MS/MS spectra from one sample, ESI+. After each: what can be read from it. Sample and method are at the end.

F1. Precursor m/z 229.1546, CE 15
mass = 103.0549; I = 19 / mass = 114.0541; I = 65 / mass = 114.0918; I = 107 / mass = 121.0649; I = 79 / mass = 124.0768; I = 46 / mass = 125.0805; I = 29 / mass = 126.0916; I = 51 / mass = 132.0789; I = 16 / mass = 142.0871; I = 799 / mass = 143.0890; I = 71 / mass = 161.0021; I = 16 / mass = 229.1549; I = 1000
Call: Tentatively Tmap, CC(C(=O)N1CCCC1C(=O)[O-])[N+](C)(C)C (C11H21N2O3, [M]+). Estimated probability 0.66. RT = 95 s.
Possible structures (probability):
  Tmap, CC(C(=O)N1CCCC1C(=O)[O-])[N+](C)(C)C as [M]+ 0.66
  C[N+](C)(C)CCC(=O)N1CCCC1C(=O)O as [M]+ (in silico) 0.03
  something else 0.31
Peak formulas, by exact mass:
  114.0541 = C5H8NO2+
  114.0918 = C6H12NO+
  121.0649 = C8H9O+
  124.0768 = C7H10NO+
  126.0916 = C7H12NO+
  142.0871 = C7H12NO2+ loss of C4H9NO
  229.1549 = C11H21N2O3+ precursor

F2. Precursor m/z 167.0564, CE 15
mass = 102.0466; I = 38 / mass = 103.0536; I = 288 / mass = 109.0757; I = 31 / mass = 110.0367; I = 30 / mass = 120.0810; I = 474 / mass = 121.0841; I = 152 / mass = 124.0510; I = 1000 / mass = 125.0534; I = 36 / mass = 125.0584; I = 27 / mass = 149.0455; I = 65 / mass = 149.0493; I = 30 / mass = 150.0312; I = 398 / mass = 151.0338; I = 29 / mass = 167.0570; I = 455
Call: C6H7N4O2+; most likely C6H6N4O2 as [M+H]+. No structure assigned. This scan alone may not settle the call. Estimated probability 0.93. RT = 98 s.
Possible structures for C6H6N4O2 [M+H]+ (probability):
  3-Methylxanthine, Cn1c(=O)[nH]c(=O)c2[nH]cnc21 0.16
  7-methylxanthine, Cn1cnc2nc(O)nc(O)c21 0.08
  1-Methylxanthine, Cn1c(=O)[nH]c2nc[nH]c2c1=O 0.06
  2-methoxy-1,7-dihydropurin-6-one, COc1nc2nc[nH]c2c(=O)[nH]1 0.03
  something else 0.67
Peak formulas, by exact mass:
  124.0510 = C5H6N3O+ loss of HNCO
  149.0455 = C6H5N4O+ loss of H2O
  150.0312 = C6H4N3O2+ loss of NH3
  167.0570 = C6H7N4O2+ precursor

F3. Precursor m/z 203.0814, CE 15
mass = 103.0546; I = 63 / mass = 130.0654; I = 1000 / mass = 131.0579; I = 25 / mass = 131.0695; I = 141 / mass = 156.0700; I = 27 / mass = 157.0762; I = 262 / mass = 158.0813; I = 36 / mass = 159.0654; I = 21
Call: C11H11N2O2+; most likely C11H10N2O2 as [M+H]+. No structure assigned. Estimated probability 0.88. RT = 100 s.
Possible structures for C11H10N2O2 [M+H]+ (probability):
  Imino-tryptophan, N=C(Cc1c[nH]c2ccccc12)C(=O)O 0.09
  2-(1H-1,4-benzodiazepin-3-yl)acetic acid, O=C(O)CC1=CNc2ccccc2C=N1 0.03
  something else 0.88
Peak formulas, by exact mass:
  103.0546 = C8H7+
  130.0654 = C9H8N+ loss of C2H3NO2
  157.0762 = C10H9N2+ loss of CH2O2

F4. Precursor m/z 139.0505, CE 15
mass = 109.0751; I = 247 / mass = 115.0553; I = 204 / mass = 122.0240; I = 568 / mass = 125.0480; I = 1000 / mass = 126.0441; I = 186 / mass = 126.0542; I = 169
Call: Composition C6H7N2O2+; not identified further. This scan alone may not settle the call. RT = 102 s

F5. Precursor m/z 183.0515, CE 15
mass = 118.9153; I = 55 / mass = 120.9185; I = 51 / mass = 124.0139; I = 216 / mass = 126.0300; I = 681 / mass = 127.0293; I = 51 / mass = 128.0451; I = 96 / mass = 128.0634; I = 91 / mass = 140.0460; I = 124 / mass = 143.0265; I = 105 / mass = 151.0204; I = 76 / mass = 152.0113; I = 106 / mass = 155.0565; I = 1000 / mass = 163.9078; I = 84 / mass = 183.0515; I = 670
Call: Tentatively 1-methyluric acid, Cn1c(=O)[nH]c2[nH]c(=O)[nH]c2c1=O (C6H6N4O3, [M+H]+). Class: Imidazopyrimidines. Estimated probability 0.62. RT = 103 s.
Possible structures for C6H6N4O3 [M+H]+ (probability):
  1-methyluric acid, Cn1c(=O)[nH]c2[nH]c(=O)[nH]c2c1=O 0.62
  9-Methyluric acid, Cn1c(=O)[nH]c2c(=O)[nH]c(=O)[nH]c21 0.05
  3-methyluric acid, Cn1c(=O)[nH]c(=O)c2[nH]c(=O)[nH]c21 0.04
  something else 0.29
Peak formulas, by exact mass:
  124.0139 = C4H2N3O2+ loss of C2H5NO
  126.0300 = C4H4N3O2+ loss of C2H3NO
  128.0451 = C4H6N3O2+ loss of C2HNO
  140.0460 = C5H6N3O2+ loss of HNCO
  155.0565 = C5H7N4O2+ loss of CO
  183.0515 = C6H7N4O3+ precursor

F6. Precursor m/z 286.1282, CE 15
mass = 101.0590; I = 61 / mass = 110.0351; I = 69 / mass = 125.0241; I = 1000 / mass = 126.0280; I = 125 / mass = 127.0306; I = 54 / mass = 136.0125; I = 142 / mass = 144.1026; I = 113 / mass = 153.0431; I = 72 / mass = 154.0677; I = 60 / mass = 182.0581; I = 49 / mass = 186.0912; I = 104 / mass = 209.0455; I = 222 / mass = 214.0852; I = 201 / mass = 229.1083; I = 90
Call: C13H20NO6+; most likely C13H19NO6 as [M+H]+. No structure assigned. This scan alone may not settle the call. Estimated probability 0.75. RT = 103 s.
Possible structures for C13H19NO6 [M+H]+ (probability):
  5-hydroxymethyl-2-furoylcarnitine, C[N+](C)(C)CC(CC(=O)[O-])OC(=O)c1ccc(CO)o1 0.37
  something else 0.63
Peak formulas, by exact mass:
  101.0590 = C5H9O2+
  125.0241 = C6H5O3+
  144.1026 = C7H14NO2+
  186.0912 = C12H12NO+
  209.0455 = C10H9O5+ loss of C3H11NO
  214.0852 = C13H12NO2+ loss of H8O4
  229.1083 = C11H17O5+ loss of C2H3NO

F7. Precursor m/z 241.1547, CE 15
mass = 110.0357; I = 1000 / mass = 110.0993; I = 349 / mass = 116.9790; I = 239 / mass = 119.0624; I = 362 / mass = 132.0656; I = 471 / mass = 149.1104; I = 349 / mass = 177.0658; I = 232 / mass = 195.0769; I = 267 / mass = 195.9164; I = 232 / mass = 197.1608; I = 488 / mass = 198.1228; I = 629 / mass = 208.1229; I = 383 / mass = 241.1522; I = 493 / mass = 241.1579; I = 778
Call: Small ions: 132.0656 C5H10NO3+. RT = 106 s

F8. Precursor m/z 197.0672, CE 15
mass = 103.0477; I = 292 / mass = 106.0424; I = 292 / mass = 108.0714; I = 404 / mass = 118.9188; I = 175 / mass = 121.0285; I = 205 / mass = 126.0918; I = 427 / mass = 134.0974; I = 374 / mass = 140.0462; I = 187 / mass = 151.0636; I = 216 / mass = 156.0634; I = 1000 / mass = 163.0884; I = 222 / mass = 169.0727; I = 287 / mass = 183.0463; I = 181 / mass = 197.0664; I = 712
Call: Composition C7H9N4O3+; not identified further. This scan alone may not settle the call. Much of the strong signal is not assigned to this ion. RT = 106 s

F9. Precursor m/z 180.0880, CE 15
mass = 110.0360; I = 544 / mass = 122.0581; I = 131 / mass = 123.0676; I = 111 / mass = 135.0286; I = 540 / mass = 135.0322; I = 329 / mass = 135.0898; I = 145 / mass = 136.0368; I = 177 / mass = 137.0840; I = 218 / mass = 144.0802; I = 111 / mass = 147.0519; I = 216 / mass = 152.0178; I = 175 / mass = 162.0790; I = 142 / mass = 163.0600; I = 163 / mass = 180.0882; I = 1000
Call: Tentative composition C7H10N5O+. RT = 108 s

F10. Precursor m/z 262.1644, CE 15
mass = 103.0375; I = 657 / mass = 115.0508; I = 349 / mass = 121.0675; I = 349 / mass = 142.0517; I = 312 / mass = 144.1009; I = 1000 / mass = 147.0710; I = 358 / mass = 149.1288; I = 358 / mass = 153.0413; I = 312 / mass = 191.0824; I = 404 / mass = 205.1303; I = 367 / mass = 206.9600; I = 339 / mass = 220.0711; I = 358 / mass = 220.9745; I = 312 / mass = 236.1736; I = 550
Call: Unknown. RT = 108 s

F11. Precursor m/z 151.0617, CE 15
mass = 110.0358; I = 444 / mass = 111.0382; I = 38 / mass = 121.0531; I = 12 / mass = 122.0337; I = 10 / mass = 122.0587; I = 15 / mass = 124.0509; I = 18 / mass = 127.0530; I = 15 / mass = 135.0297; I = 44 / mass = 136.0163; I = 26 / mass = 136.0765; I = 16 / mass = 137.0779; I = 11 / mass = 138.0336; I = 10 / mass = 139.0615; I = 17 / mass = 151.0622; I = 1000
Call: Composition C6H7N4O+; not identified further. Class: Imidazopyrimidines. This scan alone may not settle the call. Estimated probability 0.98. RT = 109 s.
Peak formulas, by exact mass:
  110.0358 = C4H4N3O+ loss of C2H3N
  124.0509 = C5H6N3O+ loss of HCN
  135.0297 = C5H3N4O+ loss of CH4
  151.0622 = C6H7N4O+ precursor

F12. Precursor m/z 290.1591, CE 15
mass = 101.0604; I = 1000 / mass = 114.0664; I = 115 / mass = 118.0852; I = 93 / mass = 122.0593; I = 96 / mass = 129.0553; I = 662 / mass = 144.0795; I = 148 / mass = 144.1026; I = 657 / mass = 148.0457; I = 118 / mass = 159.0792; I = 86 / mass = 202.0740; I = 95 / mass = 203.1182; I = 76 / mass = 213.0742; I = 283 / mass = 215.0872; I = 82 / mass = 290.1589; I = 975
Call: Tentative composition C13H24NO6+. This scan alone may not settle the call. Estimated probability 0.80. RT = 109 s.
Peak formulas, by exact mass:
  101.0604 = C5H9O2+
  118.0852 = C5H12NO2+
  122.0593 = C7H8NO+
  129.0553 = C6H9O3+
  144.1026 = C7H14NO2+
  159.0792 = C11H11O+
  213.0742 = C10H13O5+ loss of C3H11NO
  290.1589 = C13H24NO6+ precursor

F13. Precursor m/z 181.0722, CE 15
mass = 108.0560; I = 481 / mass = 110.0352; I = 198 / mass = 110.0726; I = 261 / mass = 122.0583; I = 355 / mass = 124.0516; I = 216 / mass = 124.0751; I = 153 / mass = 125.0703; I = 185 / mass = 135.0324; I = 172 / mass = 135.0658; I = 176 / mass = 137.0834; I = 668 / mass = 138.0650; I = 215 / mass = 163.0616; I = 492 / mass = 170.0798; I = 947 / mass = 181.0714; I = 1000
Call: C7H9N4O2+; most likely C7H8N4O2 as [M+H]+. No structure assigned. Estimated probability 0.95. RT = 112 s.
Possible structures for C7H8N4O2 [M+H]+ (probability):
  Theobromine, Cn1cnc2c1c(=O)[nH]c(=O)n2C 0.22
  something else 0.78
Peak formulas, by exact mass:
  108.0560 = C5H6N3+ loss of C2H3NO2
  110.0352 = C4H4N3O+ loss of C3H5NO
  110.0726 = C5H8N3+ loss of C2HNO2
  124.0516 = C5H6N3O+ loss of C2H3NO
  125.0703 = C6H9N2O+ loss of CN2O
  135.0658 = C6H7N4+ loss of CH2O2
  137.0834 = C6H9N4+ loss of CO2
  138.0650 = C6H8N3O+ loss of HNCO
  163.0616 = C7H7N4O+ loss of H2O
  181.0714 = C7H9N4O2+ precursor

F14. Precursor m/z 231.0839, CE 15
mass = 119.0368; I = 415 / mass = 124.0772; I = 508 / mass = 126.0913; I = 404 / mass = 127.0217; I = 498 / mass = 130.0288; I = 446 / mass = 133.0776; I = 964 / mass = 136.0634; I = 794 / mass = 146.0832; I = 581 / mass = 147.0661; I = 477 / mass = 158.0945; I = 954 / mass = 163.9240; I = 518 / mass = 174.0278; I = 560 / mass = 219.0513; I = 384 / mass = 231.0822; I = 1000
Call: No annotation. RT = 113 s

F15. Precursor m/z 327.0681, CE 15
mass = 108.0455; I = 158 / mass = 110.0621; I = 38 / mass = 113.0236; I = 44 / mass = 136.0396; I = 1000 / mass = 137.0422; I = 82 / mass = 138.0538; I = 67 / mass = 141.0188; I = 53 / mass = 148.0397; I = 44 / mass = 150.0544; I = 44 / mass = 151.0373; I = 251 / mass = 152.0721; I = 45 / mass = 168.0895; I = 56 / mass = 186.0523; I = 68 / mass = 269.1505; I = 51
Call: Tentative composition C12H16NaO9+. The call may need more than this one scan. Much of the strong signal is not assigned to this ion. RT = 116 s

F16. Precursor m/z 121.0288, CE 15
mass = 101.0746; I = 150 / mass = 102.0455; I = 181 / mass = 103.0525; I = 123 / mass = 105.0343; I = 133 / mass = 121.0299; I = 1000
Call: Tentative composition C7H5O2+. May be an in-source fragment. RT = 117 s

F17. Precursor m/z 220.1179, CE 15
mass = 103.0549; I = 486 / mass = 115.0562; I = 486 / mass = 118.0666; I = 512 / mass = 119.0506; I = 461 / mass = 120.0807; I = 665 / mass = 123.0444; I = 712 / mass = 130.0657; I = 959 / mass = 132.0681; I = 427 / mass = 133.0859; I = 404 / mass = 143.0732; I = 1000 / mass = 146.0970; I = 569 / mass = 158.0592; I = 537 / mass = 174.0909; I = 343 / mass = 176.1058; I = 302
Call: Composition C9H18NO5+; not identified further. This scan alone may not settle the call. RT = 117 s

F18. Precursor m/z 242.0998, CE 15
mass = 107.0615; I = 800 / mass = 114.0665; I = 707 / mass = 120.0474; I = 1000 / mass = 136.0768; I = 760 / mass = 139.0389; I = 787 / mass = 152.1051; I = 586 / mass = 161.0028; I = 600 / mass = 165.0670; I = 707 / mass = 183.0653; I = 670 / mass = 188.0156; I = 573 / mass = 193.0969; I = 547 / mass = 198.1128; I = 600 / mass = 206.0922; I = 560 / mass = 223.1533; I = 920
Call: Composition C9H17NNaO5+; not identified further. Another ion of the same compound would help confirm this. Much of the strong signal is not assigned to this ion. RT = 118 s

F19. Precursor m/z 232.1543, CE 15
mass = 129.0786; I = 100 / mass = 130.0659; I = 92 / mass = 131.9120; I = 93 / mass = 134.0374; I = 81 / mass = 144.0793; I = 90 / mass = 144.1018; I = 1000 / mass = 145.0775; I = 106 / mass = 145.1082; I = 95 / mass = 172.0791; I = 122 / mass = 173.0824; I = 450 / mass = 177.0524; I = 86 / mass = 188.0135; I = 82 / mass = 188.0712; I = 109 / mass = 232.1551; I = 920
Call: Tentative composition C11H22NO4+. Estimated probability 0.75. RT = 120 s.
Peak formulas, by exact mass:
  130.0659 = C9H8N+
  144.1018 = C7H14NO2+ loss of C4H8O2
  173.0824 = C8H13O4+ loss of C3H9N
  232.1551 = C11H22NO4+ precursor

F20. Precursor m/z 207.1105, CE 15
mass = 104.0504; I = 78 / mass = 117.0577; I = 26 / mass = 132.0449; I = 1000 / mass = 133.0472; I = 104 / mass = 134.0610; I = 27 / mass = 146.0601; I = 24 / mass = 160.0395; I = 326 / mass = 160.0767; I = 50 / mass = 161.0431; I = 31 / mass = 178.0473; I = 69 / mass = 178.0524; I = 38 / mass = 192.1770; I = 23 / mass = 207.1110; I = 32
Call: Composition C9H16N2NaO2+; not identified further. Another ion of the same compound would help confirm this. Much of the strong signal is not assigned to this ion. RT = 120 s

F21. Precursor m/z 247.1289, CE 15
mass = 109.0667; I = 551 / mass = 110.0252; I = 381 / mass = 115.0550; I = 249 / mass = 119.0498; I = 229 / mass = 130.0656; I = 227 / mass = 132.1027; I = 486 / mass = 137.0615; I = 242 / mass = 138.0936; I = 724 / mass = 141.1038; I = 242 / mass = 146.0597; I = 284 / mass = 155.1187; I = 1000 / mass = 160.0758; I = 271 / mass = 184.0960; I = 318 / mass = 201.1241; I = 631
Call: Tentative composition C10H19N2O5+. This scan alone may not settle the call. Estimated probability 0.69. RT = 121 s.
Peak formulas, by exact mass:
  110.0252 = C5H4NO2+
  115.0550 = C9H7+
  119.0498 = C8H7O+
  130.0656 = C9H8N+
  132.1027 = C6H14NO2+
  141.1038 = C7H13N2O+
  146.0597 = C9H8NO+
  155.1187 = C8H15N2O+ loss of C2H4O4
  184.0960 = C9H14NO3+ loss of CH5NO2
  201.1241 = C9H17N2O3+ loss of CH2O2

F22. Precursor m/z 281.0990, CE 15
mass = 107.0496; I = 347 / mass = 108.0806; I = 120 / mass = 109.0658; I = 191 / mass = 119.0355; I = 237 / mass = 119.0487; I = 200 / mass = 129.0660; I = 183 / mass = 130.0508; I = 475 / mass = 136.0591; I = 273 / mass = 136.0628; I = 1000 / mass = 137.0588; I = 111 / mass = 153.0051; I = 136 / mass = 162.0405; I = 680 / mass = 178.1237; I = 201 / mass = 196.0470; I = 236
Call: Tentative composition C10H13N6O4+. Estimated probability 0.57. RT = 121 s.
Possible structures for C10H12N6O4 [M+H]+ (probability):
  3-hydroxy-2-(7H-purin-6-ylcarbamoylamino)butanoic acid, CC(O)C(NC(=O)Nc1ncnc2nc[nH]c12)C(=O)O 0.29
  CC(O)C(NC(=O)Nc1ncnc2[nH]ncc12)C(=O)O 0.09
  5-(6-aminopurin-9-yl)-3,4-dihydroxyoxolane-2-carboxamide, NC(=O)C1OC(n2cnc3c(N)ncnc32)C(O)C1O 0.03
  something else 0.59
Peak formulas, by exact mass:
  108.0806 = C7H10N+
  119.0355 = C5H3N4+
  129.0660 = C5H9N2O2+
  130.0508 = C5H8NO3+
  136.0628 = C5H6N5+
  153.0051 = C4HN4O3+
  162.0405 = C6H4N5O+
  196.0470 = C6H6N5O3+ loss of C4H7NO

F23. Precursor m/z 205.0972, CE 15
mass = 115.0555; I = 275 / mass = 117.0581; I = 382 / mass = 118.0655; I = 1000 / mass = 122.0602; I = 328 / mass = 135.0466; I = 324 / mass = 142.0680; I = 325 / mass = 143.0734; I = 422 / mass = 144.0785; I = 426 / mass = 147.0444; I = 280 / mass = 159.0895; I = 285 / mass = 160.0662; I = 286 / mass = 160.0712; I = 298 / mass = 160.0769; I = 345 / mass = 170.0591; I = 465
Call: Composition C11H13N2O2+; not identified further. RT = 126 s

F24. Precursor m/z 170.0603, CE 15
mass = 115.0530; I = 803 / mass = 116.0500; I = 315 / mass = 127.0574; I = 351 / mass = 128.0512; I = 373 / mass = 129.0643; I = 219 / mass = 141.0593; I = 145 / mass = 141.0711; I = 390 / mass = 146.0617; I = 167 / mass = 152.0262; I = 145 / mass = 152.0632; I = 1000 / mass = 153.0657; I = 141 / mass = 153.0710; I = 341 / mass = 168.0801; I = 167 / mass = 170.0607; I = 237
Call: Tentative composition C11H8NO+. Much of the strong signal is not assigned to this ion. RT = 127 s

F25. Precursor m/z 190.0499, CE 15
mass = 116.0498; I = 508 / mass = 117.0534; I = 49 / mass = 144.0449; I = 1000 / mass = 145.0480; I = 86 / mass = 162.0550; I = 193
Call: Likely Kynurenic acid, O=C(O)c1cc(=O)c2ccccc2[nH]1 (C10H7NO3, [M+H]+). Class: Quinolines and derivatives. Estimated probability 0.89. RT = 128 s.
Possible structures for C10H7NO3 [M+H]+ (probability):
  Kynurenic acid, O=C(O)c1cc(=O)c2ccccc2[nH]1 0.89
  something else 0.11
Peak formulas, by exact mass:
  116.0498 = C8H6N+ loss of C2H2O3
  144.0449 = C9H6NO+ loss of CH2O2
  162.0550 = C9H8NO2+ loss of CO

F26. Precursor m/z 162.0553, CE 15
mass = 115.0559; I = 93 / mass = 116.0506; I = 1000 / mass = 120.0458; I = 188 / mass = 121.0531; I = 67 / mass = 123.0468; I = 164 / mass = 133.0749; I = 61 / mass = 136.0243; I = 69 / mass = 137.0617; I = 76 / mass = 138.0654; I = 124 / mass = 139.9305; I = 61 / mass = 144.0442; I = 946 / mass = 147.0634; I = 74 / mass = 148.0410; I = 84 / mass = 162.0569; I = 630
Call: Precursor loses H2O to 144.0442, C2H2O to 120.0458, CH2O2 to 116.0506. Formula candidates: C9H8NO2+ (45% of fragment height). The first would be C9H7NO2 as [M+H]+. Under C9H8NO2+: fragment formulas: 144.0442 C9H6NO+, 120.0458 C7H6NO+, 116.0506 C8H6N+. RT = 129 s

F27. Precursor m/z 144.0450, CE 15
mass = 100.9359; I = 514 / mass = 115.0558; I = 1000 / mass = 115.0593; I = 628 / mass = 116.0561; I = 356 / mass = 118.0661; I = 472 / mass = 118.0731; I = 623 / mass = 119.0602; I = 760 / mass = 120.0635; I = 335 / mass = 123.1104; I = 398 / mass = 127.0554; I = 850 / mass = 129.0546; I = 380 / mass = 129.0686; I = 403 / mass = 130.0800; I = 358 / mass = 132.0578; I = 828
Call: Composition C9H6NO+; not identified further. Another ion of the same compound would help confirm this. RT = 130 s

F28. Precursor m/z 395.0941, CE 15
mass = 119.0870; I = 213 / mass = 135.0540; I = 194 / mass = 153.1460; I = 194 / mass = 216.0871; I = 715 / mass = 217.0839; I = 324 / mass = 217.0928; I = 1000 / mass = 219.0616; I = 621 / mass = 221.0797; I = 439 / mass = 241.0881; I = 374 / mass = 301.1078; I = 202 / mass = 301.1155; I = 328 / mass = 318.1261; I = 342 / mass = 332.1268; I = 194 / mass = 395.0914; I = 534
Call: Tentative composition C16H20NaO10+. This scan alone may not settle the call. RT = 131 s

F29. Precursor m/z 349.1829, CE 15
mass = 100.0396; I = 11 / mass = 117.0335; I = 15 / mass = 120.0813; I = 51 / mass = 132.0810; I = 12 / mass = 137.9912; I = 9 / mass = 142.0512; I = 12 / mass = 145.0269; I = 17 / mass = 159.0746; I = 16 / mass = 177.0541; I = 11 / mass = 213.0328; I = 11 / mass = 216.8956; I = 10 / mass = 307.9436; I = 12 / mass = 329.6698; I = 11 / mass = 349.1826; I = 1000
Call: Small ions: 132.0810 C9H10N+, 120.0813 C8H10N+, 100.0396 C4H6NO2+. Possible markers: 120.0813 (phenylalanine immonium). RT = 132 s

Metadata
Instrument: Waters SYNAPT G2-S
